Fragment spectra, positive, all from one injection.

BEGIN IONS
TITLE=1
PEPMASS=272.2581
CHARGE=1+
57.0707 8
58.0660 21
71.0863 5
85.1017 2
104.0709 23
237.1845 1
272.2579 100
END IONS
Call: Fragments: 104.0709 C4H10NO2+, 58.0660 C3H8N+. [M+H]+ of C16H33NO2; probably 2-(Dodecyldimethylammonio)acetate, CCCCCCCCCCCC[N+](C)(C)CC(=O)[O-] or a near isomer. Eluted at 217 s.
Possible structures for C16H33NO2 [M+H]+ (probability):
- 2-(Dodecyldimethylammonio)acetate, CCCCCCCCCCCC[N+](C)(C)CC(=O)[O-] 0.82
- other 0.18

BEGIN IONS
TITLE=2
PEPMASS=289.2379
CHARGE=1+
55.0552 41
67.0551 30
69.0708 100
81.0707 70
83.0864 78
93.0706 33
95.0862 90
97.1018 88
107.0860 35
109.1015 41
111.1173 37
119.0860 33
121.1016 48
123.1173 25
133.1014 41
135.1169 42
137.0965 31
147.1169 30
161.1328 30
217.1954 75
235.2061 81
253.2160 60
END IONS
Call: Neutral losses: 3 H2O to 235.2061. Assigned ions: 235.2061 C16H27O+, 217.1954 C16H25+, 97.1018 C7H13+, 95.0862 C7H11+, 83.0864 C6H11+, 69.0708 C5H9+. Likely formula C16H32O4 ([M+H]+, ion C16H33O4+). Eluted at 179 s.
Possible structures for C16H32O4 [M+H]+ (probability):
- 10,16-dihydroxyhexadecanoic acid, O=C(O)CCCCCCCCC(O)CCCCCCO 0.13
- 9,16-dihydroxy-palmitic acid, O=C(O)CCCCCCCC(O)CCCCCCCO 0.05
- 11,16-dihydroxyhexadecanoic acid, O=C(O)CCCCCCCCCC(O)CCCCCO 0.03
- other 0.79

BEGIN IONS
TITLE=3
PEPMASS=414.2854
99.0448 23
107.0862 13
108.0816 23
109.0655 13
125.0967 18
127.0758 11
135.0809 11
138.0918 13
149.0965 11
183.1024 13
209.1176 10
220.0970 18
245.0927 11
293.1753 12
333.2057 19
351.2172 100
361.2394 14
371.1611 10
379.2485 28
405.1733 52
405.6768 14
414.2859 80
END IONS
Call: Neutral losses: H2O + NH3 to 379.2485. Tentative composition C22H40NO6+. The call may need more than this one scan. Eluted at 164 s.

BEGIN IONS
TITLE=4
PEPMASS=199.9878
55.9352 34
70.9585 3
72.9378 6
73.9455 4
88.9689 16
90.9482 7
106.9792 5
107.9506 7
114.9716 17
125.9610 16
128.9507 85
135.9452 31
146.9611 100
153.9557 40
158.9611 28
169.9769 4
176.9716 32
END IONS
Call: Reads as inorganic or metal-containing ion. Eluted at 185 s.

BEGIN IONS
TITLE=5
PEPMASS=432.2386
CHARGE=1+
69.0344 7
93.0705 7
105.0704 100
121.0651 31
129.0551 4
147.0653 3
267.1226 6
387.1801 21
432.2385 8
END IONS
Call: Neutral losses: C2H7N to 387.1801. Tentative composition C24H34NO6+. Eluted at 210 s.

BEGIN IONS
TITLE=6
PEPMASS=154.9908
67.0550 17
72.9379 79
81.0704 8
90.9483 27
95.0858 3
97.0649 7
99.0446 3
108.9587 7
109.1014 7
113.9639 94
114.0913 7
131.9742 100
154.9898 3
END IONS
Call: Reads as inorganic or metal-containing ion. Eluted at 188 s.

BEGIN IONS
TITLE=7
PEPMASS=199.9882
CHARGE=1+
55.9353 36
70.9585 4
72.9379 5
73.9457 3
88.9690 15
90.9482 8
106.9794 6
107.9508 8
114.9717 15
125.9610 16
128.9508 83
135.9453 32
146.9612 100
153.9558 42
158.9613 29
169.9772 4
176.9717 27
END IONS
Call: Reads as inorganic or metal-containing ion. Eluted at 213 s.

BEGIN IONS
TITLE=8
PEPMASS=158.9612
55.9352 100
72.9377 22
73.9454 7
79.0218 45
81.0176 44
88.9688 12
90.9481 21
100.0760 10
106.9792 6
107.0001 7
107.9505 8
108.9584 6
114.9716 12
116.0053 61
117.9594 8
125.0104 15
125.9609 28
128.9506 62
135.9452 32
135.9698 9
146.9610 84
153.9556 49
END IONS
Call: Reads as inorganic or metal-containing ion. Eluted at 189 s.

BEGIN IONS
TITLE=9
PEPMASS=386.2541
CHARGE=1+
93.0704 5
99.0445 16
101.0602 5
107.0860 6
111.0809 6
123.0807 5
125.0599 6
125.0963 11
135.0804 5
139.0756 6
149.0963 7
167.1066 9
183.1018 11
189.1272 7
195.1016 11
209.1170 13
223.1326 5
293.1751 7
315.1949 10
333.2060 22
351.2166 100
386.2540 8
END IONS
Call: Neutral losses: H2O + NH3 to 351.2166. Tentative composition C20H36NO6+. Eluted at 164 s.

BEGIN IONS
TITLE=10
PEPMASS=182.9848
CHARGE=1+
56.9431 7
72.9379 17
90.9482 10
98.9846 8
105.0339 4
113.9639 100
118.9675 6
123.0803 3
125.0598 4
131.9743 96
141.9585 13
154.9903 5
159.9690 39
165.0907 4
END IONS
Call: Reads as inorganic or metal-containing ion. Eluted at 224 s.

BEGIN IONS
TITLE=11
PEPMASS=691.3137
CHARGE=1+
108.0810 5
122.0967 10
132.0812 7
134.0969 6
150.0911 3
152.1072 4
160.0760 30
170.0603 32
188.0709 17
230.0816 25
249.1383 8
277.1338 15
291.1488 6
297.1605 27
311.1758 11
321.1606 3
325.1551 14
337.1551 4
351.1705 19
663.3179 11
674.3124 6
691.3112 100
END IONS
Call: Neutral losses: CO to 663.3179. Small ions: 134.0969 C9H12N+, 132.0812 C9H10N+, 122.0967 C8H12N+, 108.0810 C7H10N+. Eluted at 179 s.

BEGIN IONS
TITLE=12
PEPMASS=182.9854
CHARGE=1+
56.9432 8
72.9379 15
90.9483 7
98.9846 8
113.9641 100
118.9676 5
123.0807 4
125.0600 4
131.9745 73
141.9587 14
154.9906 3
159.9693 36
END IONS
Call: Reads as inorganic or metal-containing ion. Eluted at 197 s.

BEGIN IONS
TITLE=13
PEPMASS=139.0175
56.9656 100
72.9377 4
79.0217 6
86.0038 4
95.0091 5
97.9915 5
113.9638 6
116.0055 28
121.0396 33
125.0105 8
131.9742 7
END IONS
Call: Reads as calcium adduct ion (CaC4H7N2O+). Eluted at 222 s.

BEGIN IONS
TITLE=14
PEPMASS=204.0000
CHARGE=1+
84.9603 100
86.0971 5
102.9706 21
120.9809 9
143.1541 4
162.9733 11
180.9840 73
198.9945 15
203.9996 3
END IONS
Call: Reads as inorganic or metal-containing ion. Eluted at 189 s.

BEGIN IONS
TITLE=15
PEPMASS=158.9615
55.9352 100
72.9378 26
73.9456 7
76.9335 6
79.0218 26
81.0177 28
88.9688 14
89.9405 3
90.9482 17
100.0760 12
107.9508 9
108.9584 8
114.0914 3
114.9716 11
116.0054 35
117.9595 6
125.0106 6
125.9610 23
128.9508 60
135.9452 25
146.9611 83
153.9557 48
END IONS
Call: Reads as inorganic or metal-containing ion. Eluted at 216 s.

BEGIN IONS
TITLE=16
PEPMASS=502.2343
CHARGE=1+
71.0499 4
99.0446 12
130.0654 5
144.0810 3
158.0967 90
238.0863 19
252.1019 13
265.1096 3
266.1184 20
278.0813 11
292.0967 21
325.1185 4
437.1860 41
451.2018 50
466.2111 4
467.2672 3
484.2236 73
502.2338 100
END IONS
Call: Neutral losses: H2O to 484.2236. Peaks explained: 484.2236 C29H30N3O4+, 158.0967 C11H12N+. Tentative composition C29H32N3O5+. Eluted at 177 s.

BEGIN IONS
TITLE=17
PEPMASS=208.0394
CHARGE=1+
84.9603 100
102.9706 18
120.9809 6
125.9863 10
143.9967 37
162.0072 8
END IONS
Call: Reads as calcium adduct ion (CaC7H10N3O2+). Eluted at 213 s.

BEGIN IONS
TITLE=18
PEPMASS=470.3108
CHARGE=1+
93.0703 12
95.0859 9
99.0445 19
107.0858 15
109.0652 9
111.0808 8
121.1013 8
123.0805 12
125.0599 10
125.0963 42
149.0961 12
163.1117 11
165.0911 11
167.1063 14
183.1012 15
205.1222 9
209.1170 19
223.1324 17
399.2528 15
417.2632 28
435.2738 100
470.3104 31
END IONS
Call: Neutral losses: H2O + NH3 to 435.2738. Likely formula C25H40O7 ([M+NH4]+, ion C25H44NO7+). Eluted at 215 s.

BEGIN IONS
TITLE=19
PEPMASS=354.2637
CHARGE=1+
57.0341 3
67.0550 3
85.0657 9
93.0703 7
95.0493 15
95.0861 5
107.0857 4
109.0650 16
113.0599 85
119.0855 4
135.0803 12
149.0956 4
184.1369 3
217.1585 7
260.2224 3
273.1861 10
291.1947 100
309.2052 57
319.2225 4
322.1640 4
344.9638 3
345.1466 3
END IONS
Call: Ion formula C20H36NO4+; adduct and structure open. Eluted at 225 s.

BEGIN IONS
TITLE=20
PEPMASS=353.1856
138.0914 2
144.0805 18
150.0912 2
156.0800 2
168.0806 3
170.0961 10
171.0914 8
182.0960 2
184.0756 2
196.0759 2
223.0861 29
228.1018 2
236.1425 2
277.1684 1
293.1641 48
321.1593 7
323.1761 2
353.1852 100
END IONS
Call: Neutral losses: CH4O to 321.1593, C2H4O2 to 293.1641. Main product ions: 321.1593 C20H21N2O2+, 223.0861 C14H11N2O+, 171.0914 C11H11N2+, 170.0961 C12H12N+, 168.0806 C12H10N+, 144.0805 C10H10N+. Ion formula C21H25N2O3+; adduct and structure open. Eluted at 203 s.

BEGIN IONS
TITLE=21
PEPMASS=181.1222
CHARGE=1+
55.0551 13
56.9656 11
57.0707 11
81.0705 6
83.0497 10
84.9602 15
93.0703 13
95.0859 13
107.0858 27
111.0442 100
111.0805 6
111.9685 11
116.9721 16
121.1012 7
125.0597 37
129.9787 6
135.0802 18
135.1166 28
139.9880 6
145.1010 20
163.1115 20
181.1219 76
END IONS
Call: Neutral losses: H2O to 163.1115, 2 H2O to 145.1010, CH2O2 to 135.1166, C4H8 to 125.0597. Likely formula C11H16O2 ([M+H]+, ion C11H17O2+). Eluted at 185 s.

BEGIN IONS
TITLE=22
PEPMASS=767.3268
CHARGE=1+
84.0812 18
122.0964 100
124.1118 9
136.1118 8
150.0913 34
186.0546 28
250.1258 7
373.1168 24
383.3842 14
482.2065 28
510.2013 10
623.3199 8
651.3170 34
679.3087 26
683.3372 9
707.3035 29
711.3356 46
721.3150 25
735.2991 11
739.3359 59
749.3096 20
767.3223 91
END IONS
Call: Neutral losses: CO to 739.3359. Small ions: 136.1118 C9H14N+, 124.1118 C8H14N+, 122.0964 C8H12N+, 84.0812 C5H10N+. Eluted at 216 s.

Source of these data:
Organism: Tabernaemontana bovina
Mass spectrometer: Q Exactive
Preparation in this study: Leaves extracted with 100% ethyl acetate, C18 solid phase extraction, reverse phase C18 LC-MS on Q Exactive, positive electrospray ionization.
Material: leaves
Extract: ethyl acetate (100%)
Method: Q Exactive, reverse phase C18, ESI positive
Project: sdiv ecometabolomics toydataset
